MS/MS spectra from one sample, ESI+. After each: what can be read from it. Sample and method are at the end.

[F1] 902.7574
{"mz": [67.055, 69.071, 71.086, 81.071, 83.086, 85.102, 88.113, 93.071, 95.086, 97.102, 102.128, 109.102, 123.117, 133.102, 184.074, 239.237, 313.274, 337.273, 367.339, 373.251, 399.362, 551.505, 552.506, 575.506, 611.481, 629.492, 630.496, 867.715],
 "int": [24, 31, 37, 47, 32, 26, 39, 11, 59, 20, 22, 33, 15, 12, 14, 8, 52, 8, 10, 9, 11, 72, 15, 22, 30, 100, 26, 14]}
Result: Low-mass fragments fit 133.102 C10H13+, 123.117 C9H15+, 109.102 C8H13+, 102.128 C6H16N+, 97.102 C7H13+, 95.086 C7H11+, 93.071 C7H9+, 88.113 C5H14N+, 85.102 C6H13+, 83.086 C6H11+, 81.071 C6H9+, 71.086 C5H11+, 69.071 C5H9+, 67.055 C5H7+. It comes off at 15.4 min.

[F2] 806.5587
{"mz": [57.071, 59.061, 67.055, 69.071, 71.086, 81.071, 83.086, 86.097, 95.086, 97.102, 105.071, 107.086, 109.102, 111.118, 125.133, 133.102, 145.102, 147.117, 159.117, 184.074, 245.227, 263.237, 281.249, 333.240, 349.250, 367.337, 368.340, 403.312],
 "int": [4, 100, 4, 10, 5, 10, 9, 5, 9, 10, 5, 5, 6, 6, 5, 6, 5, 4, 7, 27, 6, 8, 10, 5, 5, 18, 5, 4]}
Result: Low-mass fragments fit 133.102 C10H13+, 111.118 C8H15+, 109.102 C8H13+, 97.102 C7H13+, 95.086 C7H11+, 86.097 C5H12N+, 83.086 C6H11+, 81.071 C6H9+, 71.086 C5H11+, 69.071 C5H9+, 59.061 C2H7N2+. It comes off at 15.4 min.

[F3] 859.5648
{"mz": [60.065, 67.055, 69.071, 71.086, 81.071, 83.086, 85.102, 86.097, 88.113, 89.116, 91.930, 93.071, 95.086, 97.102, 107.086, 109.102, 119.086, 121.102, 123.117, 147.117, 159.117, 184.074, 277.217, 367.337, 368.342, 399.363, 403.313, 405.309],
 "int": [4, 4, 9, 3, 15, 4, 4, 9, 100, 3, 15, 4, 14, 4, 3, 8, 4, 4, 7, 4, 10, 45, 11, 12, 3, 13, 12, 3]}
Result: Low-mass fragments fit 159.117 C12H15+, 123.117 C9H15+, 109.102 C8H13+, 95.086 C7H11+, 88.113 C5H14N+, 86.097 C5H12N+, 81.071 C6H9+, 69.071 C5H9+. It comes off at 15.4 min.

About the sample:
Sample origin: Homo sapiens
Mass spectrometer: Q-Exactive
Preparation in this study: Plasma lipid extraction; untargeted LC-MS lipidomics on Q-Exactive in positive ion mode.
Clinical group: early-stage lung cancer
Method: positive mode LC-MS, Q-Exactive
Material: plasma
Study: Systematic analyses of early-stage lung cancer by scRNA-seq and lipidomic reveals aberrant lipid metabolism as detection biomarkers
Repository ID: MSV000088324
